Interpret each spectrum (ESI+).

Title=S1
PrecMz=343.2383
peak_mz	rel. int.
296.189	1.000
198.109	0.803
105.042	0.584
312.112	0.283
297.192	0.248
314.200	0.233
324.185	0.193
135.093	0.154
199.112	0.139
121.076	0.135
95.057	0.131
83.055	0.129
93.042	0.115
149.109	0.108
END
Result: Tentative composition C21H31N2O2+. Another ion of the same compound would help confirm this. Much of the strong signal is not assigned to this ion. Eluted at 272 s.

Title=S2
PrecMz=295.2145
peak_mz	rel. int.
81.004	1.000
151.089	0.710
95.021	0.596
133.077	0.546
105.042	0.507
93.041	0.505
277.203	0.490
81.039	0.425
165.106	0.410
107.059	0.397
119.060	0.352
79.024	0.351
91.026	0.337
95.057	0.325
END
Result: Precursor loses H2O to 277.203. By mass alone: 119.060 C7H7N2+. No formula scored well. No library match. Eluted at 315 s.

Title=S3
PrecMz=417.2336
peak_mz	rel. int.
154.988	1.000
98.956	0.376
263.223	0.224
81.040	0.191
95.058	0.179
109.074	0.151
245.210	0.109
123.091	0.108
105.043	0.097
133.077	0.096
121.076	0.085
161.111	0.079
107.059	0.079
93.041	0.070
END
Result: By mass alone: 123.091 C7H11N2+, 121.076 C7H9N2+. No formula scored well. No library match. Eluted at 303 s.

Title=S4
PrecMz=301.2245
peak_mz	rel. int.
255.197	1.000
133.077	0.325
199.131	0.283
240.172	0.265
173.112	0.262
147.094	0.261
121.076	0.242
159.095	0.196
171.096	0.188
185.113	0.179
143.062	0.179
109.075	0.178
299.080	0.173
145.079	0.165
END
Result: By mass alone: 121.076 C7H9N2+. No formula scored well. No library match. Eluted at 274 s.

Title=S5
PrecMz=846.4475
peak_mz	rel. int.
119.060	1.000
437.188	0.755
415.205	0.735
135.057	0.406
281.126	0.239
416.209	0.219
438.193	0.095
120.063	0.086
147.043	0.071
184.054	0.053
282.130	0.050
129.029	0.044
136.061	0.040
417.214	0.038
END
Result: Tentative composition C48H64NO12+. Another ion of the same compound would help confirm this. Estimated probability 0.72. Eluted at 274 s.
Peaks: 281.126 = C14H19NO5+• | 415.205 = C31H27O+ | 437.188 = C33H25O+

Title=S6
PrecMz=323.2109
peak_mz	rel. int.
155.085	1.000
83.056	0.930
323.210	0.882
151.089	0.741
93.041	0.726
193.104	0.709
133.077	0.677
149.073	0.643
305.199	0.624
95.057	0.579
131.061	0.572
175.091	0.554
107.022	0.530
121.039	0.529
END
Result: Precursor loses H2O to 305.199. By mass alone: 155.085 C12H11+, 131.061 C8H7N2+. No formula scored well. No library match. Eluted at 317 s.

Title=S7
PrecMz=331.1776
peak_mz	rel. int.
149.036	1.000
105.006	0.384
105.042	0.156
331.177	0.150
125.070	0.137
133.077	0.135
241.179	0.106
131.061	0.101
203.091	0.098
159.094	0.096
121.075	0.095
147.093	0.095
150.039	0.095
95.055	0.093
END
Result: By mass alone: 131.061 C8H7N2+. No formula scored well. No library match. Eluted at 284 s.

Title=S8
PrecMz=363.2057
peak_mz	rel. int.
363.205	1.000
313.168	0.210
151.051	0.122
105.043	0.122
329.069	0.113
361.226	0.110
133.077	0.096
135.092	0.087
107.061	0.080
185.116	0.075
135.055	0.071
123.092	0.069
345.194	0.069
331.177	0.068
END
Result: Precursor loses H2O to 345.194, CH4O to 331.177. By mass alone: 123.092 C7H11N2+, 107.061 C6H7N2+. No formula scored well. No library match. Eluted at 282 s.

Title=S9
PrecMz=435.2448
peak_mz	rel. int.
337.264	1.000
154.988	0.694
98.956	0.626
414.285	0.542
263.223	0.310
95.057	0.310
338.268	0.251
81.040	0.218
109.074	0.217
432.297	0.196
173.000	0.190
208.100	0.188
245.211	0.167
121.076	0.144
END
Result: By mass alone: 121.076 C7H9N2+. No formula scored well. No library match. Eluted at 305 s.

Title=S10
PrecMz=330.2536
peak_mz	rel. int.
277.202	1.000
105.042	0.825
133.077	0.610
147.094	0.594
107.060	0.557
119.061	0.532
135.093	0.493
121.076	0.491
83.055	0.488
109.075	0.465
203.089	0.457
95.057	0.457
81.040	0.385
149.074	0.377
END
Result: By mass alone: 121.076 C7H9N2+, 119.061 C7H7N2+, 107.060 C6H7N2+. No formula scored well. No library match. Eluted at 271 s.

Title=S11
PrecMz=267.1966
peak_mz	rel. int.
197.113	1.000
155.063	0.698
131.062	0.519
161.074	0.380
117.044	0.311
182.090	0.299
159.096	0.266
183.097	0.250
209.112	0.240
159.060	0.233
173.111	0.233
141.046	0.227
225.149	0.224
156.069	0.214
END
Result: Precursor loses C3H6 to 225.149. No formula scored well. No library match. Eluted at 287 s.

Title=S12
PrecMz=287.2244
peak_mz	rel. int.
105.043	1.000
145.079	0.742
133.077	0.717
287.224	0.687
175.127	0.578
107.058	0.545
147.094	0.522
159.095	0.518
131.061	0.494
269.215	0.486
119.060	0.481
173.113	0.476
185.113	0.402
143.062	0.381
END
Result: By mass alone: 119.060 C7H7N2+. No formula scored well. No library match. Eluted at 293 s.

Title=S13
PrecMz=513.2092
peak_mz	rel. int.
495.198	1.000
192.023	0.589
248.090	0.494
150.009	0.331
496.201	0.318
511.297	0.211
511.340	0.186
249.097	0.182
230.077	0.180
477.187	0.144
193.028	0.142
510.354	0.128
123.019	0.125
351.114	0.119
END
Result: Precursor loses H2O to 495.198, 2 H2O to 477.187. No formula scored well. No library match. Eluted at 297 s.

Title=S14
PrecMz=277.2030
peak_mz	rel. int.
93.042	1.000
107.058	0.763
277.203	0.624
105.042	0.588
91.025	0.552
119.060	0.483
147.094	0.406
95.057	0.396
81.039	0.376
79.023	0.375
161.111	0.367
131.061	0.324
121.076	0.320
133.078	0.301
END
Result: By mass alone: 121.076 C7H9N2+, 119.060 C7H7N2+. No formula scored well. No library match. Eluted at 283 s.

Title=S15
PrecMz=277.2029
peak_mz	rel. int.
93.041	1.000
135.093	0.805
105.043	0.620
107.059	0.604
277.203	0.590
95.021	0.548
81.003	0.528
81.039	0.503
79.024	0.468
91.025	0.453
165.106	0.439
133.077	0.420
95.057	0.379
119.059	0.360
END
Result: No formula scored well. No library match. Eluted at 312 s.

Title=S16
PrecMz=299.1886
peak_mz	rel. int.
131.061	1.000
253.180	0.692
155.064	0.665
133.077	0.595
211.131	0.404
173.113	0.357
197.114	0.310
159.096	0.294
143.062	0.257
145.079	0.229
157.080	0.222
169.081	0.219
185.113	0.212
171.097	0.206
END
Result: No formula scored well. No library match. Eluted at 288 s.

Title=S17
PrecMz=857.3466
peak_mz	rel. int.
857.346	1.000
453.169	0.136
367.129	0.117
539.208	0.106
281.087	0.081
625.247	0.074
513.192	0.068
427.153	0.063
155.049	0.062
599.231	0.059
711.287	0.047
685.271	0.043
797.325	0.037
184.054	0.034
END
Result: Precursor loses C2H4O2 to 797.325, C6H10O4 to 711.287. No formula scored well. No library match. Eluted at 295 s.

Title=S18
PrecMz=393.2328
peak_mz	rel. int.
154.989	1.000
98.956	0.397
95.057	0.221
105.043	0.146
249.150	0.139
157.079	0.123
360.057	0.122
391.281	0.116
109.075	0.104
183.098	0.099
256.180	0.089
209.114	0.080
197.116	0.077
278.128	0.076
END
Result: By mass alone: 109.075 C6H9N2+. No formula scored well. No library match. Eluted at 316 s.

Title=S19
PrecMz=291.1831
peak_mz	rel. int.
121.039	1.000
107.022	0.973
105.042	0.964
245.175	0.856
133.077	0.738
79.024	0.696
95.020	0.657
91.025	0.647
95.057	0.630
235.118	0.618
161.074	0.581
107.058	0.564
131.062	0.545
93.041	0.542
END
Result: No formula scored well. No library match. Eluted at 282 s.

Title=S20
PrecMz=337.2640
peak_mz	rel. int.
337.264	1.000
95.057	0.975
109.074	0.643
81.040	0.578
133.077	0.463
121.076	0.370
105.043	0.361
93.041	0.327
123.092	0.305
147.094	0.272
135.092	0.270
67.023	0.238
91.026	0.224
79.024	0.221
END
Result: By mass alone: 123.092 C7H11N2+, 121.076 C7H9N2+. No formula scored well. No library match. Eluted at 301 s.

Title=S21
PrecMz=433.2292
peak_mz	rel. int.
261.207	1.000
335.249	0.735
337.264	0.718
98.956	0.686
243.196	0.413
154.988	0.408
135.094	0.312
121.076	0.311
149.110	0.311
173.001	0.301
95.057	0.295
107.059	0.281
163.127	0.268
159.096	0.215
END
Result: By mass alone: 121.076 C7H9N2+. No formula scored well. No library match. Eluted at 297 s.

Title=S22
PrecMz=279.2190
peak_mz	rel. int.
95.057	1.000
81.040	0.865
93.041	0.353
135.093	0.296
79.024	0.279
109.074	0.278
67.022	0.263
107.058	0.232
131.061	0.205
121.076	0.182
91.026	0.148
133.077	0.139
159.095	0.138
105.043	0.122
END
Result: By mass alone: 121.076 C7H9N2+. No formula scored well. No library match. Eluted at 299 s.

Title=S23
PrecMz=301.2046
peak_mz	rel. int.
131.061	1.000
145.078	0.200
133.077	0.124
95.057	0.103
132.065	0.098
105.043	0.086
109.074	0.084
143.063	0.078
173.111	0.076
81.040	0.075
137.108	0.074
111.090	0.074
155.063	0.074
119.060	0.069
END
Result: By mass alone: 137.108 C8H13N2+. No formula scored well. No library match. Eluted at 290 s.

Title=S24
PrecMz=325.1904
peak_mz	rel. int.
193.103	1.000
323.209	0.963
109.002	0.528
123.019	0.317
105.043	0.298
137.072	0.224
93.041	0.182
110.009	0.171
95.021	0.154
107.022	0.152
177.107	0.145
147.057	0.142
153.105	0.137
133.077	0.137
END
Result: By mass alone: 123.019 C5H3N2O2+. No formula scored well. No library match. Eluted at 272 s.

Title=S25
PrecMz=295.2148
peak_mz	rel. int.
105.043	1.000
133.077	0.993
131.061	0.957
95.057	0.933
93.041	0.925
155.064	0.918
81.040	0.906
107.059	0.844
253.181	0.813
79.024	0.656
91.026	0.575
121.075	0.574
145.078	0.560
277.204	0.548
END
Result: Precursor loses H2O to 277.204. By mass alone: 121.075 C7H9N2+. No formula scored well. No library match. Eluted at 278 s.

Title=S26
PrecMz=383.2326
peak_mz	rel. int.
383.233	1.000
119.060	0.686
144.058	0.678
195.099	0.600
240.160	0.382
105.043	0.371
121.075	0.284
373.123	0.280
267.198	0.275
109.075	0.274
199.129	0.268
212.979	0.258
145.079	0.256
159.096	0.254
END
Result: Tentative composition C21H32N2NaO3+. Another ion of the same compound would help confirm this. Eluted at 273 s.

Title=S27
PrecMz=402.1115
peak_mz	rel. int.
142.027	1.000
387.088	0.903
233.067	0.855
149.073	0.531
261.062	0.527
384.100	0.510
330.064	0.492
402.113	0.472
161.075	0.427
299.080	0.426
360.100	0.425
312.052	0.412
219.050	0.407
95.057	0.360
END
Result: Precursor loses H2O to 384.100, C2H2O to 360.100. Tentative formulas, best first: C17H19F3N3O3S+, score 0.86. Top candidate: [M+H]+ of C17H18F3N3O3S. Under C17H19F3N3O3S+: assigned ions: 384.100 C17H17F3N3O2S+, 360.100 C15H17F3N3O2S+, 299.080 C17H10F3N2+, 219.050 C9H12FO3S+, 161.075 C6H13N2OS+, 149.073 C5H13N2OS+. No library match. Eluted at 271 s.

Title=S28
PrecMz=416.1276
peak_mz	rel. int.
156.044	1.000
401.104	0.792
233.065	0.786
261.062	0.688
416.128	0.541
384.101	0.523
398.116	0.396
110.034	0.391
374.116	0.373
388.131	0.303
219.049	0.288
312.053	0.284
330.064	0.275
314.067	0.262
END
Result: Precursor loses H2O to 398.116, CO to 388.131, CH4O to 384.101, C2H2O to 374.116. No formula scored well. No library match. Eluted at 279 s.

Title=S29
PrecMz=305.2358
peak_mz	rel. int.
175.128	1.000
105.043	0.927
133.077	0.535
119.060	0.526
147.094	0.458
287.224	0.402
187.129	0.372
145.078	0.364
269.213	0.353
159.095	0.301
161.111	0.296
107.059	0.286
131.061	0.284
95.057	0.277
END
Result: Precursor loses H2O to 287.224, 2 H2O to 269.213. No formula scored well. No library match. Eluted at 292 s.

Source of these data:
Species: Cortinarius cacaocolor
Mass spectrometer: impact HD
Study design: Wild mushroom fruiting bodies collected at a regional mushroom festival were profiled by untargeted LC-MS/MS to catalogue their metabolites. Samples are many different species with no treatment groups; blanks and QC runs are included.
Extract: methanol
Material: mushroom fruiting body tissue
Setting: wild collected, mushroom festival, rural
Data set: Mount Pisgah Mushrooms 2019 Samples
